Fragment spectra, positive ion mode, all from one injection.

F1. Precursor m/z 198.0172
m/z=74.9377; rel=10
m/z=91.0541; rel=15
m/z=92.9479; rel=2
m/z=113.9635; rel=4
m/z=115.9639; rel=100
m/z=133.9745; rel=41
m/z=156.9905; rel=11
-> Reads as inorganic or metal-containing ion. Estimated probability 0.80. Retention time: 470 s.

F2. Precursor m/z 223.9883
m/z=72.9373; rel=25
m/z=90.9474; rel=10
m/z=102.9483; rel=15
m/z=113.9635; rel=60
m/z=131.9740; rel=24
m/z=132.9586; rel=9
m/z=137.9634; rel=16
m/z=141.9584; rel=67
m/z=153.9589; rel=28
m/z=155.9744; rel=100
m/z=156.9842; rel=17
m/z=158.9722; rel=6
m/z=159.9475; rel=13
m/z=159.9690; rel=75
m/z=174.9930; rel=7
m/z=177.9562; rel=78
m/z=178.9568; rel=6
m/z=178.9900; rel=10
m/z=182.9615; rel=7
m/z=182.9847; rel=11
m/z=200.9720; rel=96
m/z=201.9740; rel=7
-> Reads as inorganic or metal-containing ion. Estimated probability 0.80. Retention time: 472 s.

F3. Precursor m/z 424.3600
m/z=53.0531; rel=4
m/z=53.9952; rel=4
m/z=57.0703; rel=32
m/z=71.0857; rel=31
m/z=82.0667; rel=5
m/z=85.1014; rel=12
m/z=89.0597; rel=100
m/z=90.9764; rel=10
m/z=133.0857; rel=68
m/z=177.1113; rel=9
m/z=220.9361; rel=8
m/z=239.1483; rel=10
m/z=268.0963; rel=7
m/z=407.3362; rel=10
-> No confident match or formula. Retention time: 473 s.

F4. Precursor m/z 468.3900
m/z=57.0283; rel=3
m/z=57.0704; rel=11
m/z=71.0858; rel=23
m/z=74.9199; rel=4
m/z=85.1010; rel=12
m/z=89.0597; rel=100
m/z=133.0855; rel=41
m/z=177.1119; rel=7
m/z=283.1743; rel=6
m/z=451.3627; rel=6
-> Tentatively Hexaethylene glycol monododecyl ether, CCCCCCCCCCCCOCCOCCOCCOCCOCCOCCO or a related isomer (C24H50O7, [M+NH4]+). Likely class: Organooxygen compounds. Estimated probability 0.56. Retention time: 473 s.
Possible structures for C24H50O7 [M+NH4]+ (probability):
  Hexaethylene glycol monododecyl ether, CCCCCCCCCCCCOCCOCCOCCOCCOCCOCCO, p=0.56
  other, p=0.44
Peak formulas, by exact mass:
  m/z 57.0704 C4H9+
  m/z 71.0858 C5H11+
  m/z 85.1010 C6H13+
  m/z 283.1743 C12H27O7+ loss of C12H27N
  m/z 451.3627 C24H51O7+ loss of NH3

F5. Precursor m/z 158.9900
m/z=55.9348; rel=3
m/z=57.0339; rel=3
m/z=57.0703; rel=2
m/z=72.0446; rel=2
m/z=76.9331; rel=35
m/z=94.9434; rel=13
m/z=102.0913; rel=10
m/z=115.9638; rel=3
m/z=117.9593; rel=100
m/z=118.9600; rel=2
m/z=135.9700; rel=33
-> Reads as inorganic or metal-containing ion. Estimated probability 0.80. Retention time: 473 s.

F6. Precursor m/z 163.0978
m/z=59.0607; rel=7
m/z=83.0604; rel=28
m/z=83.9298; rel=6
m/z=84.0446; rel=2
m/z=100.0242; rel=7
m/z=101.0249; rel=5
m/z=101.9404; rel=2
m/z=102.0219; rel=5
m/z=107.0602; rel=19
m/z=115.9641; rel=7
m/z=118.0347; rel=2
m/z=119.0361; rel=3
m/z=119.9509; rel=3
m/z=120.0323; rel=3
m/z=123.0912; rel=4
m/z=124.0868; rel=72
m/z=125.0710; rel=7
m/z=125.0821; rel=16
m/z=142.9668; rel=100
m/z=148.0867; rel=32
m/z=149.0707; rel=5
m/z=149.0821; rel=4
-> Ion formula probably C8H11N4+. The call may need more than this one scan. Estimated probability 0.80. Retention time: 474 s.
Peak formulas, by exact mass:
  m/z 59.0607 C2H7N2+ loss of C6H4N2
  m/z 83.0604 C4H7N2+ loss of C4H4N2
  m/z 107.0602 C6H7N2+ loss of C2H4N2
  m/z 123.0912 C7H11N2+ loss of CN2
  m/z 124.0868 C6H10N3+ loss of C2HN
  m/z 125.0821 C5H9N4+ loss of C3H2

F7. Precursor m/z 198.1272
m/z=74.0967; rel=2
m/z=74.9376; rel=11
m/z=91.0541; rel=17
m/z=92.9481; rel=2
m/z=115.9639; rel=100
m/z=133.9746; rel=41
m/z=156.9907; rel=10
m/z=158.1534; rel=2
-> Composition C14H16N+; not identified further. Some main peaks are unassigned, so the spectrum may be mixed. Retention time: 474 s.

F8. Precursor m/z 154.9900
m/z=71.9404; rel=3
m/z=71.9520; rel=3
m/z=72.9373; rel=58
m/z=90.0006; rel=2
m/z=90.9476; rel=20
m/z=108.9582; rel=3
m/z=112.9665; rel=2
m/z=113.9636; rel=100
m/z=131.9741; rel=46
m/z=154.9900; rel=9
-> Reads as inorganic or metal-containing ion. Estimated probability 0.80. Retention time: 475 s.

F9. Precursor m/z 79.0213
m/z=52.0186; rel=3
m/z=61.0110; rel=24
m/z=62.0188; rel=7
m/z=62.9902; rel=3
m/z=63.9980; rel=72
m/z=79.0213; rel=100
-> Likely Dimethyl sulfoxide, C[S+](C)[O-] (C2H6OS, [M+H]+). This scan alone may not settle the call. Estimated probability 0.84. Retention time: 477 s.
Possible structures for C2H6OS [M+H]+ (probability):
  Dimethyl sulfoxide, C[S+](C)[O-], p=0.84
  other, p=0.16
Peak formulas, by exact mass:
  m/z 61.0110 C2H5S+ loss of H2O
  m/z 79.0213 precursor

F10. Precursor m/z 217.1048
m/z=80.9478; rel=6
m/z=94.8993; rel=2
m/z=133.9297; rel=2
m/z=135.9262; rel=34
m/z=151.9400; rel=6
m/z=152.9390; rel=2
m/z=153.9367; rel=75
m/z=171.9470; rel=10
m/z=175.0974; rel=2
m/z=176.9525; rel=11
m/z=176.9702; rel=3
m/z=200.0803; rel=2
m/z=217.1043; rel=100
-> Reads as inorganic or metal-containing ion. Estimated probability 0.80. Retention time: 478 s.

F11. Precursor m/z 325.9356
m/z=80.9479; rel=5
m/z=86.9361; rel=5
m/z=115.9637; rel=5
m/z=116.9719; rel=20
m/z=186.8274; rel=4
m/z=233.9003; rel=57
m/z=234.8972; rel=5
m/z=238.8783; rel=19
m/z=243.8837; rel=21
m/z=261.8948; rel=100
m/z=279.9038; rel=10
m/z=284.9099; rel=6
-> Reads as inorganic or metal-containing ion. Estimated probability 0.80. Retention time: 479 s.

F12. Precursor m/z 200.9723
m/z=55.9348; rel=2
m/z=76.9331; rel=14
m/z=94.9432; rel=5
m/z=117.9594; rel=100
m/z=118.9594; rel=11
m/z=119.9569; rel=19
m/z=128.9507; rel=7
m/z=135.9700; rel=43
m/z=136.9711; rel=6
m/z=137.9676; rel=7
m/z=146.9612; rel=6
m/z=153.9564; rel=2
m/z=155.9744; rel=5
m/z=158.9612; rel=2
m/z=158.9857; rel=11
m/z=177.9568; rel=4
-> Reads as inorganic or metal-containing ion. Estimated probability 0.80. Retention time: 479 s.

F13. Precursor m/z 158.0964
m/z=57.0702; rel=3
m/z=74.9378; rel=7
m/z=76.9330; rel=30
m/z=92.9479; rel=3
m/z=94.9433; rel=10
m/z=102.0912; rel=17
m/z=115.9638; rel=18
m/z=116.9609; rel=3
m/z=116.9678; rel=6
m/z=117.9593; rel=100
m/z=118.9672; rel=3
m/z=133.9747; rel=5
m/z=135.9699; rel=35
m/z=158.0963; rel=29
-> Reads as inorganic or metal-containing ion. Estimated probability 0.80. Retention time: 479 s.

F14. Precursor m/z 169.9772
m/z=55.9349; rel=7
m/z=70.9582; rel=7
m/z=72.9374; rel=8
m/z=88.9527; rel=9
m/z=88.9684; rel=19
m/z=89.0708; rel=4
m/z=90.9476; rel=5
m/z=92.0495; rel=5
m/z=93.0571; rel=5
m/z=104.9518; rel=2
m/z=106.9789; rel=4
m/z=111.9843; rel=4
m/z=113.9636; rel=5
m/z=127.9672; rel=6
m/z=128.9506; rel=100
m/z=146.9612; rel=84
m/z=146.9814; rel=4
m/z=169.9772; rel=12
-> Reads as inorganic or metal-containing ion. Estimated probability 0.80. Retention time: 481 s.

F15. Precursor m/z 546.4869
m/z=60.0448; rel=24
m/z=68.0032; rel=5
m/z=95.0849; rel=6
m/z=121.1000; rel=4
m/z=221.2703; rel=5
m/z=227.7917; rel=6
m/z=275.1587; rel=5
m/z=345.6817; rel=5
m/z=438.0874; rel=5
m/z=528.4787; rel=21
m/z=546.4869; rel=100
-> Likely the lipid Cer 35:4;O2 (C35H63NO3, [M+H]+). Estimated probability 0.72. Retention time: 482 s.
Peak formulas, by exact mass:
  m/z 60.0448 C2H6NO+
  m/z 95.0849 C7H11+
  m/z 528.4787 C35H62NO2+ loss of H2O
  m/z 546.4869 precursor

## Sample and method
Acquired on: Q Exactive
Method: C18 RP-UHPLC positive, Q Exactive
Run type: blank
Dataset: cheese cultures - Jan 2018
